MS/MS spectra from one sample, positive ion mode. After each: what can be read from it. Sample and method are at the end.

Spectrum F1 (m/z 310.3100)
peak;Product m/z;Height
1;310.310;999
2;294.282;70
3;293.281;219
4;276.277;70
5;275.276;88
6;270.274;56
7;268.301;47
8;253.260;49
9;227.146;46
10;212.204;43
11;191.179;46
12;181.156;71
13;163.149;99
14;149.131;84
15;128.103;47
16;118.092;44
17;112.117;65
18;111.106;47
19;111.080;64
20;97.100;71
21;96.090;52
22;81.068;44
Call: Tentatively the lipid FA 20:1 amide (C20H39NO, [M+H]+). Observed at 467 s.

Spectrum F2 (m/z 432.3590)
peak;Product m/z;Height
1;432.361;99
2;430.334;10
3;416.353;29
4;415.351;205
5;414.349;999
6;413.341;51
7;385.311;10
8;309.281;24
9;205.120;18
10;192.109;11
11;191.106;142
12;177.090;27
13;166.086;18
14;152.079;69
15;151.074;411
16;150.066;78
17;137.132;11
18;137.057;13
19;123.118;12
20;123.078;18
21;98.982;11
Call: Ion formula probably C26H46N3O2+. A better scan would help confirm this. Observed at 468 s.

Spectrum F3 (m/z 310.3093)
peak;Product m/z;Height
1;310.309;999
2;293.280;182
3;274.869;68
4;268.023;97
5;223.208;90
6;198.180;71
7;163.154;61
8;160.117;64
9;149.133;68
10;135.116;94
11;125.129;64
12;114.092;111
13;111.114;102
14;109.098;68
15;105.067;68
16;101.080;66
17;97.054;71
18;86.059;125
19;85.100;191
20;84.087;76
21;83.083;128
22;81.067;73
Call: Ion formula C20H40NO+; adduct and structure open. Observed at 469 s.

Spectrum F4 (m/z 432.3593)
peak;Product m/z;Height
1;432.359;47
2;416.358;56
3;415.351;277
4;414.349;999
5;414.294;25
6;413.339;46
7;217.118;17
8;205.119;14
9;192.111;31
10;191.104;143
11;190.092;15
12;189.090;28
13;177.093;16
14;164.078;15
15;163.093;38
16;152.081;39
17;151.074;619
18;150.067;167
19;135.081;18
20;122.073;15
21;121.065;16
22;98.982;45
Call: Ion formula probably C26H46N3O2+. A better scan would help confirm this. Observed at 470 s.

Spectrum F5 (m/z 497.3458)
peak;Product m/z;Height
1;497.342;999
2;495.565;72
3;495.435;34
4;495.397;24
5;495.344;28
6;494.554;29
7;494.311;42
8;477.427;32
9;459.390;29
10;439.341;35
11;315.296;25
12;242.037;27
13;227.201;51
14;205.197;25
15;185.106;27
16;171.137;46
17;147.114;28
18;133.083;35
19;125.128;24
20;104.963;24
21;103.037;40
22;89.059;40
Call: Ion formula probably C28H49O7+. A better scan would help confirm this. Observed at 470 s.

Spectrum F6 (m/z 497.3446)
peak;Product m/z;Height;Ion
1;497.345;999;C28H49O7+ precursor
2;495.565;24;
3;495.449;19;
4;495.346;64;
5;494.565;34;
6;494.319;24;
7;448.282;18;
8;439.345;20;
9;381.777;19;
10;317.324;18;
11;312.293;26;
12;311.292;386;C20H39O2+
13;265.160;29;
14;221.139;27;
15;177.109;35;
16;175.095;24;C8H15O4+
17;134.084;22;
18;133.084;93;
19;102.076;17;
20;95.087;32;
21;89.057;59;
22;87.043;80;C4H7O2+
Call: Ion formula probably C28H49O7+. A better scan would help confirm this. Observed at 472 s.

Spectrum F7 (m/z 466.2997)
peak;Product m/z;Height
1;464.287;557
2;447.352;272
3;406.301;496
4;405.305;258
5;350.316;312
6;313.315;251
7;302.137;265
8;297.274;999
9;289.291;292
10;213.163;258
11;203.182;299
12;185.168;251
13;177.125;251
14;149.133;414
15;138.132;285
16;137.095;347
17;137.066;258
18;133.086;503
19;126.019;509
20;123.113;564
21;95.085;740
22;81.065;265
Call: Ion formula probably C26H44NO4S+. Observed at 473 s.

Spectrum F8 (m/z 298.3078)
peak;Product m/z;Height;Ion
1;298.310;999;C19H40NO+ precursor
2;258.270;14;
3;257.997;14;
4;257.773;15;
5;257.264;28;
6;256.262;844;C16H34NO+ (loss of C3H6)
7;236.191;13;
8;212.080;16;
9;188.105;18;
10;179.176;12;
11;169.082;19;
12;155.973;12;
13;116.110;16;
14;111.114;14;
15;102.088;26;
16;95.086;12;
17;89.059;22;
18;85.101;24;
19;83.083;34;
Call: Likely formula C19H39NO ([M+H]+, ion C19H40NO+). A better scan would help confirm this. Observed at 474 s.

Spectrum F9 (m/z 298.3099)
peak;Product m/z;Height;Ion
1;298.309;999;C19H40NO+ precursor
2;296.293;29;
3;259.022;18;
4;257.267;52;
5;256.262;231;C16H34NO+ (loss of C3H6)
6;256.210;18;
7;239.251;23;
8;239.177;17;
9;228.223;22;
10;221.213;16;
11;145.103;18;
12;129.069;18;
13;123.117;23;C9H15+
14;116.103;17;
15;97.102;23;
16;74.977;17;
Call: Likely formula C19H39NO ([M+H]+, ion C19H40NO+). A better scan would help confirm this. Observed at 475 s.
Candidates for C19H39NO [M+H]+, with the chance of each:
- Hexadecanoic acid propylamide, CCCCCCCCCCCCCCCC(=O)NCCC 0.22
- Palmitoylisopropylamide, CCCCCCCCCCCCCCCC(=O)NC(C)C 0.03
- something else 0.75

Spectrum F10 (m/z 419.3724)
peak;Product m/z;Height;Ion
1;419.373;615;C24H51O5+ precursor
2;403.348;103;
3;399.338;87;
4;314.305;134;
5;259.150;100;
6;225.257;240;C16H33+
7;197.126;84;
8;195.122;999;C8H19O5+
9;177.115;125;
10;163.151;100;
11;155.106;91;C9H15O2+
12;151.094;128;C6H15O4+
13;141.170;94;
14;134.100;156;
15;133.085;502;
16;119.084;150;C9H11+
17;109.096;87;
18;107.069;150;C4H11O3+
19;99.115;165;C7H15+
20;95.084;94;C7H11+
21;89.059;537;
22;85.101;293;C6H13+
Call: Ion formula probably C24H51O5+. Likely class: Organooxygen compounds. Observed at 477 s.
Candidates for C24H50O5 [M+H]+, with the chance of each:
- 2-[2-[2-(2-hexadecoxyethoxy)ethoxy]ethoxy]ethanol, CCCCCCCCCCCCCCCCOCCOCCOCCOCCO 0.38
- something else 0.62

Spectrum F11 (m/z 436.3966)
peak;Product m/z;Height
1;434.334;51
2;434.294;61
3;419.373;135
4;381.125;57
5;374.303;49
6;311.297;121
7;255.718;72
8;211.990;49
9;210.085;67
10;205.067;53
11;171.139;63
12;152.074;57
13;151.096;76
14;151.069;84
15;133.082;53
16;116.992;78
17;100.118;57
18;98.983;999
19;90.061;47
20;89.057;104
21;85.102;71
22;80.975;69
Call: Ion formula probably C24H54NO5+. A better scan would help confirm this. Some main peaks are unassigned, so the spectrum may be mixed. Observed at 477 s.

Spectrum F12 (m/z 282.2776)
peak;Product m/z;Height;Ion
1;282.278;999;C18H36NO+ precursor
2;264.267;223;C18H34N+ (loss of H2O)
3;249.261;62;
4;248.236;57;C17H30N+ (loss of CH6O)
5;194.185;94;
6;184.169;78;C11H22NO+ (loss of C7H14)
7;180.172;209;C12H22N+
8;166.161;126;
9;152.143;317;C10H18N+
10;127.147;73;C9H19+
11;124.112;115;C8H14N+
12;110.095;232;C7H12N+
13;107.083;62;
14;99.118;60;
15;98.110;80;
16;96.082;71;
17;95.084;60;C7H11+
18;93.070;83;C7H9+
19;85.099;175;
20;85.083;73;
21;83.073;71;
22;82.063;138;C5H8N+
Call: Likely formula C18H35NO ([M+H]+, ion C18H36NO+). Observed at 479 s.
Candidates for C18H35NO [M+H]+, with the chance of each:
- N-cyclooctadecylidenehydroxylamine, ON=C1CCCCCCCCCCCCCCCCC1 0.20
- CCCCCCCCC=CCCCCCCCC=NO (in silico) 0.06
- (NZ)-N-(2-dodecylcyclohexylidene)hydroxylamine, CCCCCCCCCCCCC1CCCCC1=NO 0.04
- N-(2-heptylundec-2-enylidene)hydroxylamine, CCCCCCCCC=C(C=NO)CCCCCCC 0.03
- something else 0.67

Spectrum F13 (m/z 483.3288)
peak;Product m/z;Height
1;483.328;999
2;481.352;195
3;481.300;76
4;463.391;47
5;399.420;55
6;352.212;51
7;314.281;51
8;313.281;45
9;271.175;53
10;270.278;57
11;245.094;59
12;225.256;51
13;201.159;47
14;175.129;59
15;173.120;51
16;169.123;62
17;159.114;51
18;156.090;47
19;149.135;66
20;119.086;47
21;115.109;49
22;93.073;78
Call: Ion formula probably C25H48NaO7+. This ion alone may not settle the call. Observed at 479 s.

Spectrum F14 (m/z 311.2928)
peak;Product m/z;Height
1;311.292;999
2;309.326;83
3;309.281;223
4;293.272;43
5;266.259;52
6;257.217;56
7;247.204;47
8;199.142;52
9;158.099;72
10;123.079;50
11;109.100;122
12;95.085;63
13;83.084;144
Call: Ion formula C20H39O2+; adduct and structure open. A better scan would help confirm this. Observed at 480 s.

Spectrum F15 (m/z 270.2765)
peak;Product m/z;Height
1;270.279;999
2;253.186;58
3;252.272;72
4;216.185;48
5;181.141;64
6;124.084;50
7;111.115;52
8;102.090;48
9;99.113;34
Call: Ion formula probably C17H36NO+. A better scan would help confirm this. Observed at 480 s.

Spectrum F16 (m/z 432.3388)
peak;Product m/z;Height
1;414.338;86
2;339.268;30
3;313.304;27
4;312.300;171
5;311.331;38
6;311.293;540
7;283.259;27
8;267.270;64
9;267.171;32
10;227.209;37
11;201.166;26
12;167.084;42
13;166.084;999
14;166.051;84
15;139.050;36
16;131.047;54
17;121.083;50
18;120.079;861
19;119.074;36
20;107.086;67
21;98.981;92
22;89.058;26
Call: Ion formula probably C24H47O6+. The selected precursor is its M+1 isotope peak. Observed at 480 s.

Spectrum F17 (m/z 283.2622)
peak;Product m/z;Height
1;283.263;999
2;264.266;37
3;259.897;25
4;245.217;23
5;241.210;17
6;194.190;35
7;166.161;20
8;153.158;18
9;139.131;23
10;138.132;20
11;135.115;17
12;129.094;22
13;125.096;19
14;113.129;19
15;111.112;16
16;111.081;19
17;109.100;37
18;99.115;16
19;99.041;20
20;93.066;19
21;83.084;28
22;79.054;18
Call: Ion formula probably C18H35O2+. Observed at 480 s.

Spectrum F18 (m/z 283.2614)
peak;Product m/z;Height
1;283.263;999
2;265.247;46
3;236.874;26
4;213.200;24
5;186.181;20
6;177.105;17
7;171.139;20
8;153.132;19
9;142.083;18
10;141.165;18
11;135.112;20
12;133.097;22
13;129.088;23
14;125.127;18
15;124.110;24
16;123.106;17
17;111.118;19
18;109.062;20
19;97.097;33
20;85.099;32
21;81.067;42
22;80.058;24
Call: Ion formula C18H35O2+; adduct and structure open. A better scan would help confirm this. Observed at 481 s.

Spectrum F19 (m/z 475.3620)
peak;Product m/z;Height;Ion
1;473.021;26;
2;469.100;25;
3;443.296;31;
4;331.264;27;
5;312.295;308;
6;311.294;999;C20H39O2+
7;305.284;22;
8;301.263;24;
9;283.262;153;C18H35O2+
10;264.732;36;
11;227.192;21;
12;209.100;54;C8H17O6+
13;208.113;26;
14;191.071;24;
15;162.965;21;
16;133.082;21;
17;121.102;22;
18;109.098;22;
19;103.041;68;
20;95.083;23;
21;89.057;33;
22;87.041;24;
Call: Ion formula probably C26H51O7+. A better scan would help confirm this. Observed at 482 s.

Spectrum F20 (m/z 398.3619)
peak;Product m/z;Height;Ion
1;398.360;253;C24H48NO3+ precursor
2;385.213;57;
3;382.258;34;
4;380.350;137;C24H46NO2+ (loss of H2O)
5;352.361;77;
6;311.182;43;
7;297.222;53;
8;295.226;39;
9;231.209;34;
10;229.198;46;
11;215.183;67;
12;212.153;31;
13;159.126;50;
14;139.145;36;
15;133.103;66;
16;132.100;999;C6H14NO2+
17;126.131;31;
18;123.117;52;C9H15+
19;121.099;31;
20;112.116;45;
21;87.099;34;
22;86.095;573;C5H12N+
Call: Likely formula C24H47NO3 ([M+H]+, ion C24H48NO3+). A better scan would help confirm this. Observed at 482 s.
Candidates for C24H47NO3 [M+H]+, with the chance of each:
- 4-methyl-2-(octadecanoylamino)pentanoic acid, CCCCCCCCCCCCCCCCCC(=O)NC(CC(C)C)C(=O)O 0.28
- 2-(octadecanoylamino)hexanoic acid, CCCCCCCCCCCCCCCCCC(=O)NC(CCCC)C(=O)O 0.16
- something else 0.56

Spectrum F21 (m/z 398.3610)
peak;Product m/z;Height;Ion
1;390.159;25;
2;352.351;48;
3;341.281;24;
4;319.226;26;
5;296.769;33;
6;269.233;27;
7;201.158;33;
8;199.073;25;
9;165.125;27;
10;165.057;32;
11;159.082;42;
12;149.999;35;
13;138.054;29;
14;137.141;39;
15;132.100;999;C6H14NO2+
16;123.111;52;
17;111.114;52;
18;109.101;25;
19;86.095;430;C5H12N+
20;85.100;26;
21;81.067;27;
22;79.055;44;
Call: [M+H]+ of C24H47NO3; probably 4-methyl-2-(octadecanoylamino)pentanoic acid, CCCCCCCCCCCCCCCCCC(=O)NC(CC(C)C)C(=O)O or a near isomer. Likely class: Carboxylic acids and derivatives. Observed at 482 s.
Candidates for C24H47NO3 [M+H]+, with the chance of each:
- 4-methyl-2-(octadecanoylamino)pentanoic acid, CCCCCCCCCCCCCCCCCC(=O)NC(CC(C)C)C(=O)O 0.40
- something else 0.60

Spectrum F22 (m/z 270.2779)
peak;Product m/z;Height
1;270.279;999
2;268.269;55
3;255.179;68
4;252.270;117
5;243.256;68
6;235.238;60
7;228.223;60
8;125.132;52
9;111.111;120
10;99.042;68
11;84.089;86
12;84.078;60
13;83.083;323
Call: Ion formula probably C17H36NO+. Observed at 482 s.

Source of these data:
Source: Homo sapiens
MS platform: maXis impact HD
Extract: 90% ethanol-water
Material: stool (fecal swab)
Method: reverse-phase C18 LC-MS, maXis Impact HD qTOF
Dataset: American Gut Phase 1 - Metabolomics
Tags: human, stool, fecal, metabolome
